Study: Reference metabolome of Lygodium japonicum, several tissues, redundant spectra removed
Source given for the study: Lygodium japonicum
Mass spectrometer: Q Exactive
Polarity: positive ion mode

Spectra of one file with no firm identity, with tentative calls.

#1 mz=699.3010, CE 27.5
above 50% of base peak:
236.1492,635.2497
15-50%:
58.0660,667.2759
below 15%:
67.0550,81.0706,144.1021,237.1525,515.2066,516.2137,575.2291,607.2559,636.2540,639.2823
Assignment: Mass differences fit CH4O to 667.2759. Small ions: 144.1021 C7H14NO2+, 81.0706 C6H9+.

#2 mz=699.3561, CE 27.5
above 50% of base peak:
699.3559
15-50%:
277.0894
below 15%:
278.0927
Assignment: Tentative formulas, best first: C33H56NaO14+ (100% of fragment height).

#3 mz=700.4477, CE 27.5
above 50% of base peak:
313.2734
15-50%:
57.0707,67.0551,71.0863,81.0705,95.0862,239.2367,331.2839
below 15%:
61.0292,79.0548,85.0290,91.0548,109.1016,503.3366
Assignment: Small ions: 109.1016 C8H13+, 95.0862 C7H11+, 91.0548 C7H7+, 85.0290 C4H5O2+, 81.0705 C6H9+, 79.0548 C6H7+.

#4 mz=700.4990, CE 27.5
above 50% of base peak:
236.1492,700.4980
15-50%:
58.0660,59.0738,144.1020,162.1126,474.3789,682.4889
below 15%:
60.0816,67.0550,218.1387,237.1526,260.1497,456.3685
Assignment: Mass differences fit H2O to 682.4889. Small ions: 162.1126 C7H16NO3+, 144.1020 C7H14NO2+.

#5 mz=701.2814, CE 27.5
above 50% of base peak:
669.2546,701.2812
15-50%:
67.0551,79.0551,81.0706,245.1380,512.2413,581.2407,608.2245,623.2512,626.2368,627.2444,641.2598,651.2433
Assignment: Likely formula C37H40N4O10 ([M+H]+, ion C37H41N4O10+). (p = 0.74).
Peaks: 701.2812 precursor; 627.2444 C34H35N4O8+ (loss of C3H6O2); 626.2368 C34H34N4O8+•; 623.2512 C35H35N4O7+ (loss of C2H6O3); 608.2245 C31H34N3O10+ (loss of C6H7N); 512.2413 C27H34N3O7+; 81.0706 C6H9+; 79.0551 C6H7+; 67.0551 C5H7+

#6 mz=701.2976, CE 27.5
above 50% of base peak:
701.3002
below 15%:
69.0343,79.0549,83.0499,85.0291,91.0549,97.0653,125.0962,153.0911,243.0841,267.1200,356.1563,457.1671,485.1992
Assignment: Small ions: 125.0962 C8H13O+, 97.0653 C6H9O+, 91.0549 C7H7+, 85.0291 C4H5O2+, 83.0499 C5H7O+, 79.0549 C6H7+.

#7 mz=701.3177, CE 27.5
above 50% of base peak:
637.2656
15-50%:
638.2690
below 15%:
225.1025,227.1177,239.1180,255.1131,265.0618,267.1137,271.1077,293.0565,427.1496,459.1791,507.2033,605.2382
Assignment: No confident match or formula.

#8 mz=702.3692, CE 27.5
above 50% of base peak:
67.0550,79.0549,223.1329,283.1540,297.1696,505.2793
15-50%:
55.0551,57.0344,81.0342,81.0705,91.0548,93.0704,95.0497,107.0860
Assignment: Small ions: 107.0860 C8H11+, 95.0497 C6H7O+, 93.0704 C7H9+, 91.0548 C7H7+, 81.0705 C6H9+, 81.0342 C5H5O+, 79.0549 C6H7+. Tentative formulas, best first: C34H56NO14+ (85% of fragment height).

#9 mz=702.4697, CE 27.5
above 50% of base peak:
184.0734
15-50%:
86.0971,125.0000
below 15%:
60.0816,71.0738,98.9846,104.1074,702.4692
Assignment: Best ion formula, uncertain: C37H69NO9P+.
Peaks: 702.4692 precursor; 184.0734 C5H15NO4P+; 125.0000 C2H6O4P+; 86.0971 C5H12N+; 60.0816 C3H10N+

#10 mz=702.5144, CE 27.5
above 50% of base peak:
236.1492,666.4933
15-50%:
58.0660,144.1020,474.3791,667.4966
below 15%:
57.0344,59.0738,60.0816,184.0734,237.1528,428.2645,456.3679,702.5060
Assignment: Mass differences fit 2 H2O to 666.4933. Small ions: 144.1020 C7H14NO2+.

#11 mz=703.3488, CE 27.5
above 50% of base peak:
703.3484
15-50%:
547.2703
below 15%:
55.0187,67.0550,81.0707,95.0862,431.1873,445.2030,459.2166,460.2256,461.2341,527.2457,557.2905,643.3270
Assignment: Mass differences fit C6H10O4 to 557.2905. Small ions: 95.0862 C7H11+. Tentative formulas, best first: C41H51O10+ (73% of fragment height).

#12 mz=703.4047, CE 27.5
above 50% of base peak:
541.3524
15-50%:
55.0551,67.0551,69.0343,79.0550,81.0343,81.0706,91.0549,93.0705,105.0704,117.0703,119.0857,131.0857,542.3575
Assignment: Mass differences fit C6H10O5 to 541.3524. Small ions: 131.0857 C10H11+, 119.0857 C9H11+, 117.0703 C9H9+, 105.0704 C8H9+, 93.0705 C7H9+, 91.0549 C7H7+, 81.0706 C6H9+, 81.0343 C5H5O+, 79.0550 C6H7+.

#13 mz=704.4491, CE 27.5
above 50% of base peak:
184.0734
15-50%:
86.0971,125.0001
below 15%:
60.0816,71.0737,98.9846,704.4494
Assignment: A weak lead: PC 28:3;O2, C36H66NO10P, [M+H]+. (p = 0.66).
Peaks: 704.4494 precursor; 184.0734 C5H15NO4P+; 125.0001 C2H6O4P+; 98.9846 H4O4P+; 86.0971 C5H12N+; 60.0816 C3H10N+

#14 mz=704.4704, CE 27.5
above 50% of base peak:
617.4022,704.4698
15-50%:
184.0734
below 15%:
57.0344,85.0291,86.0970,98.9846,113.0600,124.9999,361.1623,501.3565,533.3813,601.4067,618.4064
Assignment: Small ions: 113.0600 C6H9O2+, 86.0970 C5H12N+, 85.0291 C4H5O2+.

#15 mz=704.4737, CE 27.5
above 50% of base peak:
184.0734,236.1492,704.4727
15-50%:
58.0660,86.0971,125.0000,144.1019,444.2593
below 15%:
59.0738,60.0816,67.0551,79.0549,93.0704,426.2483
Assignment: Small ions: 144.1019 C7H14NO2+, 93.0704 C7H9+, 86.0971 C5H12N+, 79.0549 C6H7+.

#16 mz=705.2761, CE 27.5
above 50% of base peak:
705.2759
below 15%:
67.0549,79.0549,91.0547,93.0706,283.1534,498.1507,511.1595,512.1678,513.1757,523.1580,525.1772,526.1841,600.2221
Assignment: Small ions: 93.0706 C7H9+, 91.0547 C7H7+, 79.0549 C6H7+, 67.0549 C5H7+.

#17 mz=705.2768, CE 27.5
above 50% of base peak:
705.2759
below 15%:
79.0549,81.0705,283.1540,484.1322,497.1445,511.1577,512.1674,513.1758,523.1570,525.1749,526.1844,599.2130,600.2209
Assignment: Small ions: 81.0705 C6H9+, 79.0549 C6H7+.

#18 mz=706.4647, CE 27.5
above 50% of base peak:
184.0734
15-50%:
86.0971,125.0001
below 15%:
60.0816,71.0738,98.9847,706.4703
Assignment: Ion formula C36H69NO10P+; adduct and structure open. Likely class: Glycerophospholipids. (p = 0.98).
Peaks: 706.4703 precursor; 184.0734 C5H15NO4P+; 125.0001 C2H6O4P+; 86.0971 C5H12N+; 60.0816 C3H10N+

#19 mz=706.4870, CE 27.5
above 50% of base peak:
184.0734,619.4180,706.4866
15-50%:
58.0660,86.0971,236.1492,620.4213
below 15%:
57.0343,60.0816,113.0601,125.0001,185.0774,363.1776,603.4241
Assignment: Small ions: 113.0601 C6H9O2+, 86.0971 C5H12N+.

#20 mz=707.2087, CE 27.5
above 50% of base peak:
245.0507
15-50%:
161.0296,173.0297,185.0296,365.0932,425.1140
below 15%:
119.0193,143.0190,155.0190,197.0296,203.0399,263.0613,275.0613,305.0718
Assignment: Tentative formulas, best first: C35H35N2O14+ (88% of fragment height).

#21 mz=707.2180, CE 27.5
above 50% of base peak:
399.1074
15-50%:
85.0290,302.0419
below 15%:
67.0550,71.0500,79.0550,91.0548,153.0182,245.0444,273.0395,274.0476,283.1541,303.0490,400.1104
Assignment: Best ion formula, uncertain: C33H39O17+. (p = 0.84).
Peaks: 399.1074 C21H19O8+; 302.0419 C15H10O7+•; 283.1541 C15H23O5+; 273.0395 C14H9O6+; 245.0444 C13H9O5+; 153.0182 C7H5O4+; 91.0548 C7H7+; 85.0290 C4H5O2+; 79.0550 C6H7+; 71.0500 C4H7O+; 67.0550 C5H7+

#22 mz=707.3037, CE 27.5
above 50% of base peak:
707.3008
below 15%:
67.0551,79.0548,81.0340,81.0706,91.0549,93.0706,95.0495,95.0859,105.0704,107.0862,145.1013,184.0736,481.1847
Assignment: Small ions: 145.1013 C11H13+, 107.0862 C8H11+, 105.0704 C8H9+, 95.0859 C7H11+, 95.0495 C6H7O+, 93.0706 C7H9+, 91.0549 C7H7+, 81.0706 C6H9+, 81.0340 C5H5O+, 79.0548 C6H7+.

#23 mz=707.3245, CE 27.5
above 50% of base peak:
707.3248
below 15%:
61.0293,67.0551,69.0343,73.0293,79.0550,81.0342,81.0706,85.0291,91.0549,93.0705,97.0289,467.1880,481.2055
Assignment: Best ion formula, uncertain: C34H52NaO14+. (p = 0.61).
Peaks: 707.3248 precursor; 481.2055 C22H34NaO10+; 97.0289 C5H5O2+; 93.0705 C7H9+; 91.0549 C7H7+; 85.0291 C4H5O2+; 81.0706 C6H9+; 81.0342 C5H5O+; 79.0550 C6H7+; 73.0293 C3H5O2+; 69.0343 C4H5O+; 67.0551 C5H7+; 61.0293 C2H5O2+

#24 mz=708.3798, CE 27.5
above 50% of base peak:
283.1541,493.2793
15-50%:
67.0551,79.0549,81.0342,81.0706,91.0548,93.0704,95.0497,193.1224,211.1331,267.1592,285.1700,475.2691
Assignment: Likely formula C33H54O15 ([M+NH4]+, ion C33H58NO15+). (p = 0.91).
Peaks: 285.1700 C15H25O5+; 283.1541 C15H23O5+; 267.1592 C15H23O4+; 211.1331 C12H19O3+; 193.1224 C12H17O2+; 95.0497 C6H7O+; 93.0704 C7H9+; 91.0548 C7H7+; 81.0706 C6H9+; 81.0342 C5H5O+; 79.0549 C6H7+; 67.0551 C5H7+

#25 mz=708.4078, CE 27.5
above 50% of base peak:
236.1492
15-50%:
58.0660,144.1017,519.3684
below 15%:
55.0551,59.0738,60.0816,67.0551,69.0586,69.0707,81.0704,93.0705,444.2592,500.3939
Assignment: Small ions: 93.0705 C7H9+, 81.0704 C6H9+.

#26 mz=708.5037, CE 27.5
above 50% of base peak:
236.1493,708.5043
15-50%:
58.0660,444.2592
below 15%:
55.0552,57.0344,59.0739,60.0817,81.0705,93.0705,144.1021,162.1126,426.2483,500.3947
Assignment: Small ions: 162.1126 C7H16NO3+, 144.1021 C7H14NO2+, 93.0705 C7H9+.

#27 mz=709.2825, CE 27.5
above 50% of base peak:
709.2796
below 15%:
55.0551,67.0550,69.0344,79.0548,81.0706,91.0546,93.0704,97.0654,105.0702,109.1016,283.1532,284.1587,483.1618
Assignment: Small ions: 109.1016 C8H13+, 105.0702 C8H9+, 97.0654 C6H9O+, 93.0704 C7H9+, 91.0546 C7H7+, 81.0706 C6H9+, 79.0548 C6H7+, 67.0550 C5H7+.

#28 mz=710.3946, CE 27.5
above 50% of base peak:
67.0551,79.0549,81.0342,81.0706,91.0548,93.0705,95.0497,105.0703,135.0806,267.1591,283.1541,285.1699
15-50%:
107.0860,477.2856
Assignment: Small ions: 135.0806 C9H11O+, 107.0860 C8H11+, 105.0703 C8H9+, 95.0497 C6H7O+, 93.0705 C7H9+, 91.0548 C7H7+, 81.0706 C6H9+, 81.0342 C5H5O+, 79.0549 C6H7+.

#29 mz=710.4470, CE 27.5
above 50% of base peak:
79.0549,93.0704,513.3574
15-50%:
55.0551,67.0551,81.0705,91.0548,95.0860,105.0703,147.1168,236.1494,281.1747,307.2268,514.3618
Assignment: Best ion formula, uncertain: C38H64NO11+. (p = 0.77).
Peaks: 513.3574 C32H49O5+; 307.2268 C19H31O3+; 281.1747 C16H25O4+; 236.1494 C10H22NO5+; 147.1168 C11H15+; 105.0703 C8H9+; 95.0860 C7H11+; 93.0704 C7H9+; 91.0548 C7H7+; 81.0705 C6H9+; 79.0549 C6H7+; 67.0551 C5H7+; 55.0551 C4H7+
